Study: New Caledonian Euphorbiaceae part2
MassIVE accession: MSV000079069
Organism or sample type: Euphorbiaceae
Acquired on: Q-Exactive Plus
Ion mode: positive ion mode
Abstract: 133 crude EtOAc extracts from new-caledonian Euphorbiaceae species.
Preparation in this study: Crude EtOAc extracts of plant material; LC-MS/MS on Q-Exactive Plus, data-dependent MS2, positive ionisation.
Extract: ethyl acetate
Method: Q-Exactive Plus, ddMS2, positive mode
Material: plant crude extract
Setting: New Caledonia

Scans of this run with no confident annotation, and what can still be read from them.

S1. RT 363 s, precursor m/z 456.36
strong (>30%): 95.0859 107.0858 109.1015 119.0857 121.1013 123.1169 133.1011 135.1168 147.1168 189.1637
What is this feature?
Low-mass fragments fit 147.1168 C11H15+, 135.1168 C10H15+, 133.1011 C10H13+, 123.1169 C9H15+, 119.0857 C9H11+, 109.1015 C8H13+, 107.0858 C8H11+, 95.0859 C7H11+.

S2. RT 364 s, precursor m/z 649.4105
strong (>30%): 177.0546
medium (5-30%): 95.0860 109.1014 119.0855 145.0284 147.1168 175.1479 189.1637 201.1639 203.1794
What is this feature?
Low-mass fragments fit 147.1168 C11H15+, 119.0855 C9H11+, 109.1014 C8H13+, 95.0860 C7H11+.

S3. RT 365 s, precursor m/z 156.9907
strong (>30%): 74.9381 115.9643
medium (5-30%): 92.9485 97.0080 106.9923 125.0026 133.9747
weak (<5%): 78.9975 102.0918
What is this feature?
Reads as inorganic or metal-containing ion. A better scan would help confirm this. Confidence 0.78.

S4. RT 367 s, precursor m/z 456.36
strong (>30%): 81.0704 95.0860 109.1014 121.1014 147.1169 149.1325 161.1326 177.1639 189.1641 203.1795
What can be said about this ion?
Low-mass fragments fit 161.1326 C12H17+, 149.1325 C11H17+, 147.1169 C11H15+, 109.1014 C8H13+, 95.0860 C7H11+, 81.0704 C6H9+.

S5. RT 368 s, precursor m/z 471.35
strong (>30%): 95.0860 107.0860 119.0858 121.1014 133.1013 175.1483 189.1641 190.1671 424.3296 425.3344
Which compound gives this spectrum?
Low-mass fragments fit 133.1013 C10H13+, 119.0858 C9H11+, 107.0860 C8H11+, 95.0860 C7H11+.

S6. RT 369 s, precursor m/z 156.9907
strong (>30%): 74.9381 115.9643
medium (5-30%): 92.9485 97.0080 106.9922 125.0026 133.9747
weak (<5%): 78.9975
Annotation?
Reads as inorganic or metal-containing ion. A better scan would help confirm this. Confidence 0.78.

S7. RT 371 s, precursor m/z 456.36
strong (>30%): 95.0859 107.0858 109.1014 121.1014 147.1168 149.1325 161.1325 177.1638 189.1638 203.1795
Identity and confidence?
Low-mass fragments fit 161.1325 C12H17+, 149.1325 C11H17+, 147.1168 C11H15+, 109.1014 C8H13+, 107.0858 C8H11+, 95.0859 C7H11+.

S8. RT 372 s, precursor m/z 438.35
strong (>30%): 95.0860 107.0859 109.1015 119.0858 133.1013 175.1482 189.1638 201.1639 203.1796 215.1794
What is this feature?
Low-mass fragments fit 133.1013 C10H13+, 119.0858 C9H11+, 109.1015 C8H13+, 107.0859 C8H11+, 95.0860 C7H11+.

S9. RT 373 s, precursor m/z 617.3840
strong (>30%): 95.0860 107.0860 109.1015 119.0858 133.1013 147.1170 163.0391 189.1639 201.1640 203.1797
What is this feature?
Low-mass fragments fit 147.1170 C11H15+, 133.1013 C10H13+, 119.0858 C9H11+, 109.1015 C8H13+, 107.0860 C8H11+, 95.0860 C7H11+.

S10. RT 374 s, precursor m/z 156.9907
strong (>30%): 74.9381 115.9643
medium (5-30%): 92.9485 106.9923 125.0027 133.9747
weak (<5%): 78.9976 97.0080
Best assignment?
Reads as inorganic or metal-containing ion. A better scan would help confirm this. Confidence 0.78.

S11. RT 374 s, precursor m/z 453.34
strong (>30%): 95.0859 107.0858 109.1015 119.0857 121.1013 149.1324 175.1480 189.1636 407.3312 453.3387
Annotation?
Low-mass fragments fit 149.1324 C11H17+, 119.0857 C9H11+, 109.1015 C8H13+, 107.0858 C8H11+, 95.0859 C7H11+.

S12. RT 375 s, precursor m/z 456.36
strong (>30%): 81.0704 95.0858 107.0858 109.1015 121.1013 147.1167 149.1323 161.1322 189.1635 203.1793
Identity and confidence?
Low-mass fragments fit 161.1322 C12H17+, 149.1323 C11H17+, 147.1167 C11H15+, 109.1015 C8H13+, 107.0858 C8H11+, 95.0858 C7H11+, 81.0704 C6H9+.

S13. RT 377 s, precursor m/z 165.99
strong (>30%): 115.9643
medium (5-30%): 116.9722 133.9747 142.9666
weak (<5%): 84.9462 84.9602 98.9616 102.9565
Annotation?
Reads as inorganic or metal-containing ion. Confidence 0.80.

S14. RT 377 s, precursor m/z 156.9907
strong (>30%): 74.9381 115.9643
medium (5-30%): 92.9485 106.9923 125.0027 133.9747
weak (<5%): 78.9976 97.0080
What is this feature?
Reads as inorganic or metal-containing ion. A better scan would help confirm this. Confidence 0.78.

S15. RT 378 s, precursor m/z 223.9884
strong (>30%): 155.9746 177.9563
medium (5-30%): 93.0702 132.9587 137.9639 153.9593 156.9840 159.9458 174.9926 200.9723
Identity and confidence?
Reads as inorganic or metal-containing ion. Confidence 0.80.

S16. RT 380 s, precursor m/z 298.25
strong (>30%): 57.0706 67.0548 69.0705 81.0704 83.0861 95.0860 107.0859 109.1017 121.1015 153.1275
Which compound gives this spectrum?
Low-mass fragments fit 153.1275 C10H17O+, 109.1017 C8H13+, 107.0859 C8H11+, 95.0860 C7H11+, 83.0861 C6H11+, 81.0704 C6H9+, 69.0705 C5H9+, 67.0548 C5H7+, 57.0706 C4H9+.

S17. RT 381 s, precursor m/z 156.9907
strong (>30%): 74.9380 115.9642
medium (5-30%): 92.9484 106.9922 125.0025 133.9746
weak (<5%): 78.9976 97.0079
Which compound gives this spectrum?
Reads as inorganic or metal-containing ion. A better scan would help confirm this. Confidence 0.78.

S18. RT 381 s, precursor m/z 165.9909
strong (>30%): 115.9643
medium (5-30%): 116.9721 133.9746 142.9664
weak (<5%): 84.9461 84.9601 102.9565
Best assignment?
Reads as inorganic or metal-containing ion. Confidence 0.80.

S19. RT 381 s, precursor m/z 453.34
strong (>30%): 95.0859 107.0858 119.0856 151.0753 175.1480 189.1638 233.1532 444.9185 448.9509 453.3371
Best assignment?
Low-mass fragments fit 119.0856 C9H11+, 107.0858 C8H11+, 95.0859 C7H11+.

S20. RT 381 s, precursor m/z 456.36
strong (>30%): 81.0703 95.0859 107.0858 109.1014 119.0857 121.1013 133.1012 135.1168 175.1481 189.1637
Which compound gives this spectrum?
Low-mass fragments fit 135.1168 C10H15+, 133.1012 C10H13+, 119.0857 C9H11+, 109.1014 C8H13+, 107.0858 C8H11+, 95.0859 C7H11+, 81.0703 C6H9+.

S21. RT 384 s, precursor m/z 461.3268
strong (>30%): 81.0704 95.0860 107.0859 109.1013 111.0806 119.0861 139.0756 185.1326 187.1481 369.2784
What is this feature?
Low-mass fragments fit 119.0861 C9H11+, 111.0806 C7H11O+, 109.1013 C8H13+, 107.0859 C8H11+, 95.0860 C7H11+, 81.0704 C6H9+.

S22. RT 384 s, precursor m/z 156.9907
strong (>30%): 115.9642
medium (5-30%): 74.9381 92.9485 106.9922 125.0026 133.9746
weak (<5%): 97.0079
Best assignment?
Reads as inorganic or metal-containing ion. A better scan would help confirm this. Confidence 0.78.

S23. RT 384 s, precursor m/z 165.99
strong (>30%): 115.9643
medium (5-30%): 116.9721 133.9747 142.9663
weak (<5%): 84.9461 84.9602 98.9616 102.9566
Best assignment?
Reads as inorganic or metal-containing ion. Confidence 0.80.

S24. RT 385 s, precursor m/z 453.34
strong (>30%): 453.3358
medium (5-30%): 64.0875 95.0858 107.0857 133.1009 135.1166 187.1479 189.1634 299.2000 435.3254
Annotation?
Low-mass fragments fit 135.1166 C10H15+, 133.1009 C10H13+, 107.0857 C8H11+, 95.0858 C7H11+.

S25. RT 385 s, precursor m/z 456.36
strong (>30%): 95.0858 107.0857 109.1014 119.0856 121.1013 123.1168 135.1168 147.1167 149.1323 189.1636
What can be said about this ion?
Low-mass fragments fit 149.1323 C11H17+, 147.1167 C11H15+, 135.1168 C10H15+, 123.1168 C9H15+, 119.0856 C9H11+, 109.1014 C8H13+, 107.0857 C8H11+, 95.0858 C7H11+.

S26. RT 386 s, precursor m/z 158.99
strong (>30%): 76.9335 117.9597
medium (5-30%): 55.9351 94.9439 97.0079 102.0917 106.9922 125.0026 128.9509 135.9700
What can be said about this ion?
Reads as inorganic or metal-containing ion. Confidence 0.80.

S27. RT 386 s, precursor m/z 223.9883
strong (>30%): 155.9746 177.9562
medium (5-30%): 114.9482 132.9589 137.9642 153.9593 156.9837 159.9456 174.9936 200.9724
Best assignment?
Reads as inorganic or metal-containing ion. Confidence 0.80.

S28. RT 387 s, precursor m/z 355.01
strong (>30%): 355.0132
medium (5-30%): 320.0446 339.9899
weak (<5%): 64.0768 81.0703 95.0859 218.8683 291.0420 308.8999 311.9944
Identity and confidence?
Low-mass fragments fit 95.0859 C7H11+, 81.0703 C6H9+.

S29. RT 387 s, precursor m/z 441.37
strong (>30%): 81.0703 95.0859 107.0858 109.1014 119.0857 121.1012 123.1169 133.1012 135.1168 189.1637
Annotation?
Low-mass fragments fit 135.1168 C10H15+, 133.1012 C10H13+, 123.1169 C9H15+, 119.0857 C9H11+, 109.1014 C8H13+, 107.0858 C8H11+, 95.0859 C7H11+, 81.0703 C6H9+.

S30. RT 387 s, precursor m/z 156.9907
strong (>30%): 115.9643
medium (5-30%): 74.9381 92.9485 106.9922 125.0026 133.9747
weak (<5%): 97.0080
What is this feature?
Reads as inorganic or metal-containing ion. A better scan would help confirm this. Confidence 0.78.

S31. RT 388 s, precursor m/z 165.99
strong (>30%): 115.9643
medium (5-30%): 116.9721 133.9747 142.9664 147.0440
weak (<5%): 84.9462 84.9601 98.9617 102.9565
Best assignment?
Reads as inorganic or metal-containing ion. Confidence 0.80.

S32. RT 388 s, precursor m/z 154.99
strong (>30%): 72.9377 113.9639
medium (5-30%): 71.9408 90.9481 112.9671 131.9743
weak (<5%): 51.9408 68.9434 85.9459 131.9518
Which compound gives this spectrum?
Reads as inorganic or metal-containing ion. Confidence 0.80.

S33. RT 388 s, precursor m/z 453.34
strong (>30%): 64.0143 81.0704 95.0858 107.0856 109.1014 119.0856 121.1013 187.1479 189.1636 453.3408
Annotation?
Low-mass fragments fit 119.0856 C9H11+, 109.1014 C8H13+, 107.0856 C8H11+, 95.0858 C7H11+, 81.0704 C6H9+.

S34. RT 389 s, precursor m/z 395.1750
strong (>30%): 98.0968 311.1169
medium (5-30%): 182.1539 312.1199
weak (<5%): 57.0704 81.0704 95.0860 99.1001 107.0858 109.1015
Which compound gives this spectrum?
Low-mass fragments fit 98.0968 C6H12N+.
